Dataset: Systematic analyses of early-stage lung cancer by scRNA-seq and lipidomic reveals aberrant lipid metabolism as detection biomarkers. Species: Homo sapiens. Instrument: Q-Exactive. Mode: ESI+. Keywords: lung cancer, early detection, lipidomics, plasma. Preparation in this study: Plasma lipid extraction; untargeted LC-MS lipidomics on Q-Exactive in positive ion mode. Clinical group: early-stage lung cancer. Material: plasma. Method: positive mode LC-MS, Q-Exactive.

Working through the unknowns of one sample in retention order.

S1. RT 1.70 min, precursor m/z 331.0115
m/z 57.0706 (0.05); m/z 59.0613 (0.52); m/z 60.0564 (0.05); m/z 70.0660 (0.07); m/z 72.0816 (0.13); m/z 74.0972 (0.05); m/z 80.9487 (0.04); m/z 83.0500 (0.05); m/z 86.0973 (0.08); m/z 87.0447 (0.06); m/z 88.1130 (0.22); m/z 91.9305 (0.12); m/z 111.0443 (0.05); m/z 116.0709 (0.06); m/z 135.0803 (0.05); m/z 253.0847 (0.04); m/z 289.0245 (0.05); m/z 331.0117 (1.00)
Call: Low-mass fragments fit 116.0709 C5H10NO2+, 88.1130 C5H14N+, 87.0447 C4H7O2+, 86.0973 C5H12N+, 74.0972 C4H12N+, 72.0816 C4H10N+, 70.0660 C4H8N+, 59.0613 C2H7N2+, 57.0706 C4H9+. No formula scored well. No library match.

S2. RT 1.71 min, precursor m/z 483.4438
m/z 57.0709 (0.70) "C4H9+"; m/z 71.0864 (0.84) "C5H11+"; m/z 81.0341 (0.26) "C5H5O+"; m/z 83.0499 (0.23) "C5H7O+"; m/z 85.1020 (0.57) "C6H13+"; m/z 89.0605 (0.17); m/z 99.0809 (0.29) "C6H11O+"; m/z 101.0605 (0.39) "C5H9O2+"; m/z 109.0291 (0.47) "C6H5O2+"; m/z 111.0446 (0.29) "C6H7O2+"; m/z 127.0396 (0.40) "C6H7O3+"; m/z 129.0550 (0.36) "C6H9O3+"; m/z 147.0662 (0.29) "C6H11O4+"; m/z 183.0423 (0.20); m/z 189.0317 (1.00); m/z 229.0710 (0.33); m/z 245.0945 (0.66); m/z 345.1546 (0.23)
Call: Best ion formula, uncertain: C30H59O4+. (p = 0.54)

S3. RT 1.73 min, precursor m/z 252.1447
m/z 102.1284 (0.07) "C6H16N+"; m/z 104.1077 (1.00) "C5H14NO+"; m/z 116.1440 (0.36) "C7H18N+"; m/z 132.1024 (0.14) "C6H14NO2+"; m/z 136.0622 (0.16) "C4H10NO4+"; m/z 146.0603 (0.11); m/z 210.0492 (0.06); m/z 252.1447 (0.75) "C10H22NO6+ precursor"
Call: C10H22NO6+; most likely C10H22NO6 as [M]+. No structure assigned. A better scan would help confirm this. (p = 0.73).
Possible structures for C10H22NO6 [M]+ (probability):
C[N+](C)(C)CCOC(=O)C(O)C(O)C(O)CO (in silico), p=14%
none of these, p=86%

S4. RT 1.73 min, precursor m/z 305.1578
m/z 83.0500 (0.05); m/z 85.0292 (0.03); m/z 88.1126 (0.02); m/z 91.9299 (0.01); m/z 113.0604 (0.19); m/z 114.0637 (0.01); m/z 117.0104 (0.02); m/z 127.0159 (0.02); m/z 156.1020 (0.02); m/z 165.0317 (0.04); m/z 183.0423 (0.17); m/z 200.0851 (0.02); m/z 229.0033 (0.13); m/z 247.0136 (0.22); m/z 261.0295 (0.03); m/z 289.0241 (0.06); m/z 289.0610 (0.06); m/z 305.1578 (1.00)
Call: Ion formula C12H26NaO7+; adduct and structure open. Another ion of the same compound would help confirm this.

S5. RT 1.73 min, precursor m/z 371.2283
m/z 57.0708 (0.16) "C4H9+"; m/z 59.0500 (0.16) "C3H7O+"; m/z 59.0614 (0.49); m/z 71.0862 (0.17) "C5H11+"; m/z 74.0974 (0.36); m/z 87.0447 (0.14) "C4H7O2+"; m/z 88.1128 (0.55); m/z 89.0605 (1.00) "C4H9O2+"; m/z 101.0604 (0.23) "C5H9O2+"; m/z 102.1284 (0.72); m/z 111.0450 (0.25) "C6H7O2+"; m/z 117.0551 (0.39) "C5H9O3+"; m/z 129.0552 (0.37) "C6H9O3+"; m/z 133.0865 (0.42) "C6H13O3+"; m/z 137.0962 (0.08) "C9H13O+"; m/z 147.0655 (0.23) "C6H11O4+"; m/z 177.1131 (0.14) "C8H17O4+"; m/z 355.1986 (0.15) "C15H31O9+"
Call: Tentatively Octaethylene glycol, OCCOCCOCCOCCOCCOCCOCCOCCO (C16H34O9, [M+H]+). (p = 0.59).
Possible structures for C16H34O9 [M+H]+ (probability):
Octaethylene glycol, OCCOCCOCCOCCOCCOCCOCCOCCO, p=59%
none of these, p=41%

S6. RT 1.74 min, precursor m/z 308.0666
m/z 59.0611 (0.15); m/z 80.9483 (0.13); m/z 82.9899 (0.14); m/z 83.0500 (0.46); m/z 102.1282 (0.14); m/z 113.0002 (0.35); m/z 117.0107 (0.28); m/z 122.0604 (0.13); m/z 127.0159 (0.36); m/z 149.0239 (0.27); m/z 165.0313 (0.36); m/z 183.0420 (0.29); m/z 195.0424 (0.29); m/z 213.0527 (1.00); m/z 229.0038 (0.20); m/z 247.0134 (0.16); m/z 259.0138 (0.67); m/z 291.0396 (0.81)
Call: Low-mass fragments fit 102.1282 C6H16N+, 59.0611 C2H7N2+. Ranked ion formulas (unconfirmed): C13H16ClNNaO4+ 0.36. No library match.

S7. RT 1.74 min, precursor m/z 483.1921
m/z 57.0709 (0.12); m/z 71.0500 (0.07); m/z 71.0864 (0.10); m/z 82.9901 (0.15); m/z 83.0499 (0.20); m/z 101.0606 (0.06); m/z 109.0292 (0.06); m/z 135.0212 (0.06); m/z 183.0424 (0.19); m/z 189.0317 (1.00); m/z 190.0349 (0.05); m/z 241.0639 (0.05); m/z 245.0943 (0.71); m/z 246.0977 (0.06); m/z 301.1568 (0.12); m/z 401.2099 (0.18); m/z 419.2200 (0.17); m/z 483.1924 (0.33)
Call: Likely metal adduct ion. (p = 0.58)

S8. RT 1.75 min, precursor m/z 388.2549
m/z 59.0614 (0.13); m/z 87.0450 (0.08) "C4H7O2+"; m/z 88.1130 (0.07); m/z 89.0605 (1.00) "C4H9O2+ (piece *CCOCCO)"; m/z 102.1284 (0.04); m/z 129.1028 (0.32); m/z 133.0864 (0.49) "C6H13O3+ (piece *CCOCCOCCO)"; m/z 177.1129 (0.16) "C8H17O4+ (piece *CCOCCOCCOCCO)"; m/z 371.2288 (0.60) "C16H35O9+"; m/z 372.2321 (0.08)
Call: Likely Octaethylene glycol, OCCOCCOCCOCCOCCOCCOCCOCCO (C16H34O9, [M+NH4]+). Class: Organooxygen compounds. (p = 0.88).
Possible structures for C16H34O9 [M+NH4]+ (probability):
Octaethylene glycol, OCCOCCOCCOCCOCCOCCOCCOCCO, p=88%
none of these, p=12%

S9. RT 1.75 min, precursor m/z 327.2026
m/z 59.0613 (0.60); m/z 70.0660 (0.05); m/z 73.0292 (0.05) "C3H5O2+"; m/z 74.0970 (0.06); m/z 85.0291 (0.06) "C4H5O2+"; m/z 87.0447 (0.06) "C4H7O2+"; m/z 88.1128 (0.60); m/z 89.0605 (1.00) "C4H9O2+"; m/z 91.9301 (0.12); m/z 99.0446 (0.06) "C5H7O2+"; m/z 102.1282 (0.10); m/z 103.0759 (0.05) "C5H11O2+"; m/z 117.0553 (0.31) "C5H9O3+"; m/z 126.1285 (0.09); m/z 133.0863 (0.52) "C6H13O3+"; m/z 177.1129 (0.06) "C8H17O4+"; m/z 311.1706 (0.12) "C13H27O8+"; m/z 327.2014 (0.17) "C14H31O8+ precursor"
Call: Tentatively heptaethylene glycol, OCCOCCOCCOCCOCCOCCOCCO (C14H30O8, [M+H]+). A better scan would help confirm this. (p = 0.52).
Possible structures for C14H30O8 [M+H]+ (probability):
heptaethylene glycol, OCCOCCOCCOCCOCCOCCOCCO, p=52%
none of these, p=48%

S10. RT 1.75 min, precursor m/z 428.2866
m/z 57.0708 (0.12) "C4H9+"; m/z 59.0614 (1.00); m/z 71.0863 (0.11) "C5H11+"; m/z 80.9485 (0.21); m/z 85.0654 (0.23) "C5H9O+"; m/z 87.0451 (0.40) "C4H7O2+"; m/z 88.1130 (0.53); m/z 89.0605 (0.99) "C4H9O2+"; m/z 101.0605 (0.28) "C5H9O2+"; m/z 102.1283 (0.40); m/z 111.0447 (0.20) "C6H7O2+"; m/z 129.0554 (0.28) "C6H9O3+"; m/z 129.0920 (0.17) "C7H13O2+"; m/z 129.1028 (0.56); m/z 133.0867 (0.33) "C6H13O3+"; m/z 147.0659 (0.11) "C6H11O4+"; m/z 177.1119 (0.12) "C8H17O4+"; m/z 411.2612 (0.45) "C19H39O9+"
Call: Best ion formula, uncertain: C19H42NO9+. (p = 0.86)

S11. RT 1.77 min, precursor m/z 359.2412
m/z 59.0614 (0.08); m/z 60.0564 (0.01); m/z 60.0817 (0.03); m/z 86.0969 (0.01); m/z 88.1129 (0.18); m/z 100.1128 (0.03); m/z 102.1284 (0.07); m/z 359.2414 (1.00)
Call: Ion formula C17H36NaO6+; adduct and structure open. Another ion of the same compound would help confirm this.

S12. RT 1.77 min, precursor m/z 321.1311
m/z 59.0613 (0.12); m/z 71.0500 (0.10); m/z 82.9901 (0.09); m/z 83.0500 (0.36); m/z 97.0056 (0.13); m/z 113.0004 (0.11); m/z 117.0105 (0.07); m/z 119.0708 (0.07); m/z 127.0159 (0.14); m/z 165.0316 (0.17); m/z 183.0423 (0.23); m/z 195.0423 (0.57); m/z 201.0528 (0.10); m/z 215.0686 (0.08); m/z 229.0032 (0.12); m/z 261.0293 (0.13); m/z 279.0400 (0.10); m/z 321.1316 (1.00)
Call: Low-mass fragments fit 119.0708 C5H11O3+, 59.0613 C2H7N2+. No formula scored well. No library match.

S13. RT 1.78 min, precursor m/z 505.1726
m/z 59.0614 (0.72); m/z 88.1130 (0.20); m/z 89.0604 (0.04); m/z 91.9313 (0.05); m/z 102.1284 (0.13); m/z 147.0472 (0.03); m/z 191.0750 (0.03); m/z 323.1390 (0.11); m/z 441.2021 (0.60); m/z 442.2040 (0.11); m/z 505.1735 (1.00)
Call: Low-mass fragments fit 102.1284 C6H16N+, 89.0604 C4H9O2+, 88.1130 C5H14N+, 59.0614 C2H7N2+. No formula scored well. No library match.

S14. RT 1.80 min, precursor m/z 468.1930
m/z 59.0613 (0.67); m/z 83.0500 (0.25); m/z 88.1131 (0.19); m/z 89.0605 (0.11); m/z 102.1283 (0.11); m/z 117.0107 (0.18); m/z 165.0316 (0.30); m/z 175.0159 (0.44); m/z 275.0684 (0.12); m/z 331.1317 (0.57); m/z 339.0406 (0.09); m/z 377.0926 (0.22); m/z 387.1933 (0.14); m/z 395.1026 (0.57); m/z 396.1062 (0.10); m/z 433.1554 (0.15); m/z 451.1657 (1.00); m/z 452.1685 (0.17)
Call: Low-mass fragments fit 102.1283 C6H16N+, 89.0605 C4H9O2+, 88.1131 C5H14N+, 59.0613 C2H7N2+. Ranked ion formulas (unconfirmed): C20H30N5O6S+ 0.11; C21H31N3O7P+ 0.11. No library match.

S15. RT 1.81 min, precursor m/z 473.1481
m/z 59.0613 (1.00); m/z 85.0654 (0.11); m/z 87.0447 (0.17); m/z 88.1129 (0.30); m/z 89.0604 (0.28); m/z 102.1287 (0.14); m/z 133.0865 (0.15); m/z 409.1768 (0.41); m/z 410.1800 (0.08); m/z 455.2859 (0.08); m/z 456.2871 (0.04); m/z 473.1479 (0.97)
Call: Low-mass fragments fit 102.1287 C6H16N+, 89.0604 C4H9O2+, 88.1129 C5H14N+, 87.0447 C4H7O2+, 59.0613 C2H7N2+. Possible markers: 89.0604 (polyethylene glycol unit). No formula scored well. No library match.

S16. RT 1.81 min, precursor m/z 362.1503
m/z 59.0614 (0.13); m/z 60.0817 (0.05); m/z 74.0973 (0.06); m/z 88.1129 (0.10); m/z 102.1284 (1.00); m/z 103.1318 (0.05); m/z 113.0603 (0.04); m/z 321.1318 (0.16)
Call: Low-mass fragments fit 102.1284 C6H16N+, 88.1129 C5H14N+, 74.0973 C4H12N+, 59.0614 C2H7N2+. No formula scored well. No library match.

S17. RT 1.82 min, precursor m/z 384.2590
m/z 59.0502 (0.14) "C3H7O+"; m/z 59.0613 (1.00); m/z 85.0657 (0.18) "C5H9O+"; m/z 87.0448 (0.50) "C4H7O2+"; m/z 88.1128 (0.44); m/z 89.0605 (0.83) "C4H9O2+"; m/z 102.1283 (0.33); m/z 103.0760 (0.44) "C5H11O2+"; m/z 111.0447 (0.10) "C6H7O2+"; m/z 129.0549 (0.13) "C6H9O3+"; m/z 129.0914 (0.23) "C7H13O2+"; m/z 133.0654 (0.13) "C9H9O+"; m/z 133.0864 (0.36) "C6H13O3+"; m/z 173.1179 (0.10) "C9H17O3+"; m/z 177.1132 (0.12) "C8H17O4+"; m/z 367.2338 (0.44) "C17H35O8+"; m/z 368.2381 (0.10); m/z 384.2592 (0.11) "C17H38NO8+ precursor"
Call: Best ion formula, uncertain: C17H38NO8+. (p = 0.87)

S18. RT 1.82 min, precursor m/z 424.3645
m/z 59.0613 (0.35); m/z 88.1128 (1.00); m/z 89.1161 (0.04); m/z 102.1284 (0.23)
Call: Best ion formula, uncertain: C22H50NO6+. The call may need more than this one scan. (p = 0.70)

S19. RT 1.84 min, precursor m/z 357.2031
m/z 59.0614 (1.00) "C2H7N2+"; m/z 60.0818 (0.05) "C3H10N+"; m/z 88.1129 (0.30) "C5H14N+"; m/z 102.1285 (0.14) "C6H16N+"; m/z 103.0761 (0.10) "C5H11O2+"; m/z 104.0794 (0.05)
Call: Best ion formula, uncertain: C17H29N2O6+. Another ion of the same compound would help confirm this. (p = 0.53)

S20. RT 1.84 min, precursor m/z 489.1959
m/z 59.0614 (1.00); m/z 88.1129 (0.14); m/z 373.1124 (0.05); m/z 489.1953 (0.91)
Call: Ion formula C20H34NaO12+; adduct and structure open. Another ion of the same compound would help confirm this. Some main peaks are unassigned, so the spectrum may be mixed.

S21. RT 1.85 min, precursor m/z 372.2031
m/z 59.0614 (1.00); m/z 74.0974 (0.14); m/z 85.0293 (0.05) "C4H5O2+"; m/z 88.1129 (0.58); m/z 89.0604 (0.05) "C4H9O2+"; m/z 95.0135 (0.04) "C5H3O2+"; m/z 95.0499 (0.06) "C6H7O+"; m/z 101.0604 (0.05) "C5H9O2+"; m/z 102.1285 (0.42); m/z 111.0446 (0.05) "C6H7O2+"; m/z 116.1441 (0.05); m/z 117.0550 (0.05) "C5H9O3+"; m/z 137.0964 (0.16) "C9H13O+"; m/z 141.0185 (0.21) "C6H5O4+"; m/z 147.0807 (0.07) "C10H11O+"; m/z 179.1436 (0.16) "C12H19O+"; m/z 194.0667 (0.14) "C6H12NO6+"; m/z 319.1555 (0.05) "C18H23O5+"
Call: Best ion formula, uncertain: C18H30NO7+. (p = 0.68)

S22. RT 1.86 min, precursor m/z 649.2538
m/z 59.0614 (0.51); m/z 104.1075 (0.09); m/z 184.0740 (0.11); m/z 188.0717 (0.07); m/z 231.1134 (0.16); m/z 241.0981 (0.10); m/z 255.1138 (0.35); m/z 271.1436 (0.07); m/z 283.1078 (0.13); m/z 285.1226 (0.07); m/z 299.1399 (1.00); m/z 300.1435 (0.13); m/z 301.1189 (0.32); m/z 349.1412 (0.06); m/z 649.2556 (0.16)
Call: Low-mass fragments fit 104.1075 C5H14NO+, 59.0614 C2H7N2+. No formula scored well. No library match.

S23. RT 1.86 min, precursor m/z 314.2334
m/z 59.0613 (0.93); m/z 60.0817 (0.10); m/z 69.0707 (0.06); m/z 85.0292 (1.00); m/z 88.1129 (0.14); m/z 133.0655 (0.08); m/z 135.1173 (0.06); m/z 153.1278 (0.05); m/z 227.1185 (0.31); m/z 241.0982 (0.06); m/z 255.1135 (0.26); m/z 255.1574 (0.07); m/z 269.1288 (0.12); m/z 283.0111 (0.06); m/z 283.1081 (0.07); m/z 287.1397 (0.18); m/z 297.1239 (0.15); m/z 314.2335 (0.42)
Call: Ion formula C17H32NO4+; adduct and structure open. Some main peaks are unassigned, so the spectrum may be mixed.

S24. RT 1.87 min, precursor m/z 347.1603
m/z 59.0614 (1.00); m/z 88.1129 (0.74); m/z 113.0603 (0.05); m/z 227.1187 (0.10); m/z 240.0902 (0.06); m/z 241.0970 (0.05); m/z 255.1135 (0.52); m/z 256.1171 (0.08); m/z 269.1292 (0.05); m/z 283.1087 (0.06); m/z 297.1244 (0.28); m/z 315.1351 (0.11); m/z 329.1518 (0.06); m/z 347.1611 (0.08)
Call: Losses from the precursor: CH4O to 315.1351. Ranked ion formulas (unconfirmed): C18H23N2O5+ 0.73. If right, neutral C18H22N2O5, [M+H]+. Assuming C18H23N2O5+: fragment formulas: 329.1518 C18H21N2O4+, 315.1351 C17H19N2O4+, 297.1244 C17H17N2O3+, 283.1087 C16H15N2O3+, 269.1292 C16H17N2O2+, 255.1135 C15H15N2O2+, 241.0970 C14H13N2O2+, 227.1187 C14H15N2O+, 113.0603 C6H9O2+, 88.1129 C5H14N+, 59.0614 C2H7N2+. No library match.

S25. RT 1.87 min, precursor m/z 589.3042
m/z 59.0613 (0.89) "C2H7N2+"; m/z 88.1127 (0.08) "C5H14N+"; m/z 91.9319 (0.07); m/z 104.1075 (0.09) "C5H14NO+"; m/z 164.0708 (0.09) "C9H10NO2+"; m/z 184.0733 (0.09); m/z 343.1659 (1.00); m/z 344.1699 (0.16); m/z 464.2231 (0.06); m/z 525.1309 (0.06); m/z 589.3009 (0.35) "C33H41N4O6+ precursor"
Call: C33H41N4O6+; most likely C33H40N4O6 as [M+H]+. No structure assigned. (p = 0.84).
Possible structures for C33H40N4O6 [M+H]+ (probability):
C=CC1=C(C)C(CC2=NC(=Cc3[nH]c(CC4NC(=O)C(C)=C4CC)c(C)c3CCC(=O)O)C(CCC(=O)O)=C2C)NC1=O, p=49%
none of these, p=51%
